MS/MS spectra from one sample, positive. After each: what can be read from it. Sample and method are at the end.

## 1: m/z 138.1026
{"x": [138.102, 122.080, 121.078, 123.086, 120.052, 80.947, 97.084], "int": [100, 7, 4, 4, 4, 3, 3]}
Best ion formula, uncertain: C7H12N3+. A better scan would help confirm this. Retention time: 9.4 min.

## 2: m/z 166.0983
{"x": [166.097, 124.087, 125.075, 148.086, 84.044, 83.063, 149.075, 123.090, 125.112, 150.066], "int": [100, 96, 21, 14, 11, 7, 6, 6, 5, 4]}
Ion C8H12N3O+, likely [M+H]+ of C8H11N3O; structure open. (p = 0.79). Retention time: 9.8 min.
Peak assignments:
- 84.044 C4H6NO+
- 123.090 C7H11N2+
- 124.087 C6H10N3+
- 148.086 C8H10N3+
- 166.097 precursor
Chance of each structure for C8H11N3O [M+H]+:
- N-(2,4-diaminophenyl)acetamide, CC(=O)Nc1ccc(N)cc1N, p=0.06
- CC(=O)Nc1ccc(C)c(N)n1 (in silico), p=0.05
- CC(=O)Nc1nc(N)ccc1C (in silico), p=0.04
- CC(=O)Nc1cc(C)cc(N)n1 (in silico), p=0.04
- not listed, p=0.81

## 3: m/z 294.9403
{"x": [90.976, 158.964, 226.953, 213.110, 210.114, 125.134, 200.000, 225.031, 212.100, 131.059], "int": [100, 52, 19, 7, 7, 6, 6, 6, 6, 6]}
Likely inorganic or metal-containing ion. (p = 0.80). Retention time: 10.0 min.

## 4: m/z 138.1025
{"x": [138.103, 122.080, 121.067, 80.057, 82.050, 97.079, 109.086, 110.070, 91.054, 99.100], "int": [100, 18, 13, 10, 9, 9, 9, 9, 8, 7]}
Best ion formula, uncertain: C7H12N3+. A better scan would help confirm this. Retention time: 10.0 min.

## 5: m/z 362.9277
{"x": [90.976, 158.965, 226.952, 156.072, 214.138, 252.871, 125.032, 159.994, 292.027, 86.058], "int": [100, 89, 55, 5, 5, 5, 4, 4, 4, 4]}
Likely inorganic or metal-containing ion. (p = 0.80). Retention time: 10.0 min.

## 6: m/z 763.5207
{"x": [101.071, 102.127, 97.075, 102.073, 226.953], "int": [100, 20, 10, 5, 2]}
Small ions: 102.127 C6H16N+, 101.071 C4H9N2O+. No confident formula. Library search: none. Retention time: 9.9 min.

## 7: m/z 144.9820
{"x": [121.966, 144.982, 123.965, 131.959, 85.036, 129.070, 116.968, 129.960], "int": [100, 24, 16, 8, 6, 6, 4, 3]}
Likely inorganic or metal-containing ion. (p = 0.80). Retention time: 9.5 min.

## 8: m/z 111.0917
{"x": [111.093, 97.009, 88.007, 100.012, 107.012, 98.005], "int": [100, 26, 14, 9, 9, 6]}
Best ion formula, uncertain: C6H11N2+. A better scan would help confirm this. Retention time: 9.7 min.

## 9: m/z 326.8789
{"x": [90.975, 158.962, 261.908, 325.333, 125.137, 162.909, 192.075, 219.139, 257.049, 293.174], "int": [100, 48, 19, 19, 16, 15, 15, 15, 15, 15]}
Reads as salt cluster ion (C2H6O6Cl2Na4K+). A better scan would help confirm this. (p = 0.87). Retention time: 9.4 min.

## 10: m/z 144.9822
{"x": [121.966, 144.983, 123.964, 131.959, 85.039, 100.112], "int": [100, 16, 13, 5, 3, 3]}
Likely inorganic or metal-containing ion. (p = 0.80). Retention time: 10.0 min.

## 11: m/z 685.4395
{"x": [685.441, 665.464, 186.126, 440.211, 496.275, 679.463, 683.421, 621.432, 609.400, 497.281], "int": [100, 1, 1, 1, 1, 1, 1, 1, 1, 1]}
Best ion formula, uncertain: C42H63NaO4P+. This ion alone may not settle the call. Retention time: 9.9 min.

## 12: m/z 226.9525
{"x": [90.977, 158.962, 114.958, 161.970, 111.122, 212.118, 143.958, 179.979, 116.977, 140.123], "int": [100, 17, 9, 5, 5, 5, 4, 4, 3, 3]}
Reads as salt cluster ion (C3H3O6Na4+). A better scan would help confirm this. (p = 0.95). Retention time: 10.0 min.

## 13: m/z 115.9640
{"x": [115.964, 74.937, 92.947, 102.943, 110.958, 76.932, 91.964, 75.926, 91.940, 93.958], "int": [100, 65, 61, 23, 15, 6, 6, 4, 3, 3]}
Likely inorganic or metal-containing ion. (p = 0.80). Retention time: 10.0 min.

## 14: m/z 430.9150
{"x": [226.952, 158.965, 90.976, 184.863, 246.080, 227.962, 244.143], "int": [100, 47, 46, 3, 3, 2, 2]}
Likely inorganic or metal-containing ion. (p = 0.80). Retention time: 10.0 min.

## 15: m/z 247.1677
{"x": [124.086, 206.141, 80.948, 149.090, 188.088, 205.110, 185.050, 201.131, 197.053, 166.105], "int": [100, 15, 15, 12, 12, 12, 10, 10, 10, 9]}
Best ion formula, uncertain: C12H19N6+. A better scan would help confirm this. (p = 0.90). Retention time: 9.6 min.
Peak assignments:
- 124.086 C6H10N3+
- 206.141 C10H16N5+

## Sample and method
Species named by the depositors: Escherichia coli
Acquired on: maXis 4G
This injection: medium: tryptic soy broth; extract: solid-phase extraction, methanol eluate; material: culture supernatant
Dataset: AMG Bloom Attack
Accession: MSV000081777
